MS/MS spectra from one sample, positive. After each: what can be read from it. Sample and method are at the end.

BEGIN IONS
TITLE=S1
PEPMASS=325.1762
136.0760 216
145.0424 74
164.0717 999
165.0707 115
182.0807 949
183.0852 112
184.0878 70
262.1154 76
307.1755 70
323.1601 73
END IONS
Best ion formula, uncertain: C16H25N2O5+. This spectrum alone may not be enough to confirm it. Estimated probability 0.70. Retention time: 3.2 min.
Fragment ions: m/z 182.0807 C9H12NO3+; m/z 165.0707 C13H9+; m/z 164.0717 C9H10NO2+; m/z 136.0760 C8H10NO+

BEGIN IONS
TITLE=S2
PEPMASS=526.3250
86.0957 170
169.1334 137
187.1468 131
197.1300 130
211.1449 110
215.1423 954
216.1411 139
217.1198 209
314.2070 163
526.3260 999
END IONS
C25H44N5O7+; most likely C25H43N5O7 as [M+H]+. No structure assigned. Class: Polypeptides. This scan alone may not settle the call. Estimated probability 0.89. Retention time: 3.1 min.
Fragment ions: m/z 314.2070 C15H28N3O4+; m/z 215.1423 C15H19O+; m/z 211.1449 C11H19N2O2+; m/z 197.1300 C10H17N2O2+; m/z 187.1468 C14H19+; m/z 169.1334 C9H17N2O+; m/z 86.0957 C5H12N+

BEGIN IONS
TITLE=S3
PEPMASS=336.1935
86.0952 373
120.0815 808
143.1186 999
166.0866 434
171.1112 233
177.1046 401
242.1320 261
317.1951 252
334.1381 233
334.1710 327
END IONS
Best ion formula, uncertain: C17H26N3O4+. Estimated probability 0.58. Retention time: 3.1 min.
Fragment ions: m/z 171.1112 C8H15N2O2+; m/z 166.0866 C9H12NO2+; m/z 143.1186 C7H15N2O+; m/z 120.0815 C8H10N+; m/z 86.0952 C5H12N+
Chance of each structure for C17H25N3O4 [M+H]+: Gly-Leu-Phe, CC(C)CC(NC(=O)CN)C(=O)NC(Cc1ccccc1)C(=O)O: 0.21; Leu-Gly-Phe, CC(C)CC(N)C(=O)NCC(=O)NC(Cc1ccccc1)C(=O)O: 0.08; other: 0.71

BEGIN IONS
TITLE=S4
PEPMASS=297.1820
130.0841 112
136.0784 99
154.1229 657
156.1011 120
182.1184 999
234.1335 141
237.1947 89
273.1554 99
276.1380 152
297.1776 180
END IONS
C15H25N2O4+; most likely C15H24N2O4 as [M+H]+. No structure assigned. This scan alone may not settle the call. Estimated probability 0.81. Retention time: 3.2 min.
Fragment ions: m/z 297.1776 C15H25N2O4+ (precursor); m/z 182.1184 C10H16NO2+; m/z 156.1011 C8H14NO2+; m/z 154.1229 C9H16NO+

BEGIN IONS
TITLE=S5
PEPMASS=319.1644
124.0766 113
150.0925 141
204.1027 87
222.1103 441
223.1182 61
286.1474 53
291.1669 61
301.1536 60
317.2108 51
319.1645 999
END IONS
C17H23N2O4+; most likely C17H22N2O4 as [M+H]+. No structure assigned. This scan alone may not settle the call. Estimated probability 0.72. Retention time: 3.1 min.
Fragment ions: m/z 319.1645 C17H23N2O4+ (precursor); m/z 301.1536 C17H21N2O3+ (H2O lost); m/z 222.1103 C12H16NO3+ (C5H7NO lost); m/z 204.1027 C12H14NO2+; m/z 150.0925 C9H12NO+; m/z 124.0766 C7H10NO+

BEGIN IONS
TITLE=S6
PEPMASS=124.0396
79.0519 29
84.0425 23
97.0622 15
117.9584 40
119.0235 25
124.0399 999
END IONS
Best ion formula, uncertain: C6H6NO2+. Retention time: 3.1 min.

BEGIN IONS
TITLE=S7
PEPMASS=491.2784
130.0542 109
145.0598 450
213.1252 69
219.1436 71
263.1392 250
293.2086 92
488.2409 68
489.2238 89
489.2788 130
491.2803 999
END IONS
No annotation. Retention time: 3.1 min.

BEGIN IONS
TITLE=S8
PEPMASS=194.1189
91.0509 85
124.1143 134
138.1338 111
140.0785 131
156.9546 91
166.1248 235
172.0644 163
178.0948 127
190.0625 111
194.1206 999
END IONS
Neutral losses: CO to 166.1248. Retention time: 3.1 min.

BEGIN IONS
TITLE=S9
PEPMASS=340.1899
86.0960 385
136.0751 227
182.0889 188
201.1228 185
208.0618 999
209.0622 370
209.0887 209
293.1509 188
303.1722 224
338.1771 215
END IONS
Best ion formula, uncertain: C16H26N3O5+. This spectrum alone may not be enough to confirm it. Estimated probability 0.63. Retention time: 3.0 min.
Fragment ions: m/z 293.1509 C15H21N2O4+ (CH5NO lost); m/z 208.0618 C10H10NO4+; m/z 201.1228 C9H17N2O3+; m/z 136.0751 C8H10NO+; m/z 86.0960 C5H12N+

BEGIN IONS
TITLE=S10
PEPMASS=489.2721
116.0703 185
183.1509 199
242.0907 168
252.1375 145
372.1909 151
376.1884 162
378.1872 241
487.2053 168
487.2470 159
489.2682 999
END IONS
Best ion formula, uncertain: C23H38N4NaO6+. Another ion of the same compound would help confirm this. Estimated probability 0.50. Retention time: 3.2 min.
Fragment ions: m/z 489.2682 C23H38N4NaO6+ (precursor); m/z 183.1509 C10H19N2O+; m/z 116.0703 C5H10NO2+

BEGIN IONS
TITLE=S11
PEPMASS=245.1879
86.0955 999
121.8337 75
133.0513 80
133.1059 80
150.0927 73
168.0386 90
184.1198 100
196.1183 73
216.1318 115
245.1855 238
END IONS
C12H25N2O3+; most likely C12H24N2O3 as [M+H]+. No structure assigned. Class: Carboxylic acids and derivatives. This scan alone may not settle the call. Estimated probability 0.87. Retention time: 3.1 min.
Fragment ions: m/z 245.1855 C12H25N2O3+ (precursor); m/z 150.0927 C9H12NO+ (C3H13NO2 lost); m/z 86.0955 C5H12N+
Chance of each structure for C12H24N2O3 [M+H]+: Leucylleucine, CC(C)CC(N)C(=O)NC(CC(C)C)C(=O)O: 0.09; H-Leu-Ile-OH, CCC(C)C(NC(=O)C(N)CC(C)C)C(=O)O: 0.07; H-Ile-Leu-OH, CCC(C)C(N)C(=O)NC(CC(C)C)C(=O)O: 0.03; other: 0.81

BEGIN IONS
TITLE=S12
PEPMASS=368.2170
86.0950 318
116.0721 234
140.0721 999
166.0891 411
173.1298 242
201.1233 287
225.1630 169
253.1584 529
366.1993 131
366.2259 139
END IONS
Best ion formula, uncertain: C18H30N3O5+. This scan alone may not settle the call. Estimated probability 0.80. Retention time: 3.0 min.
Fragment ions: m/z 225.1630 C17H21+; m/z 201.1233 C9H17N2O3+; m/z 173.1298 C8H17N2O2+; m/z 140.0721 C7H10NO2+; m/z 116.0721 C5H10NO2+; m/z 86.0950 C5H12N+

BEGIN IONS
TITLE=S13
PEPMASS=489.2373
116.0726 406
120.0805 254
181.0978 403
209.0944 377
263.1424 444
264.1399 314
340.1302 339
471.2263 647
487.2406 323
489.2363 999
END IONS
Neutral losses: H2O to 471.2263. Retention time: 3.0 min.

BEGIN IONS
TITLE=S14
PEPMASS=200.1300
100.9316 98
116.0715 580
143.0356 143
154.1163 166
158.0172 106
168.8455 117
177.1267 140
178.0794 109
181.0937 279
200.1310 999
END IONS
Low-mass fragments fit 116.0715 C5H10NO2+. Retention time: 3.1 min.

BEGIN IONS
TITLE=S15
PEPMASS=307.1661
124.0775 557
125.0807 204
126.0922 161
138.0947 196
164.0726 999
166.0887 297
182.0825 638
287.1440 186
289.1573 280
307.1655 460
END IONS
Best ion formula, uncertain: C16H23N2O4+. This scan alone may not settle the call. Much of the strong signal is not assigned to this ion. Retention time: 3.2 min.

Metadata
Organism or sample type: Mus musculus
Acquired on: maXis
Study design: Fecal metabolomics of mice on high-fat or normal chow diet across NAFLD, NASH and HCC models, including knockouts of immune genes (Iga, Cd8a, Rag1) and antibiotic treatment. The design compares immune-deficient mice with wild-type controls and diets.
Sample metadata: health: NASH, obese, no b or t cells; antibiotics: none; material: feces; treatment: high-fat diet; extract: ethanol-water (9:1); strain: C57Bl/6; time: 11 months; genotype: Rag1 knockout; method: reverse phase C18, ESI positive, maXis Impact HD
Study: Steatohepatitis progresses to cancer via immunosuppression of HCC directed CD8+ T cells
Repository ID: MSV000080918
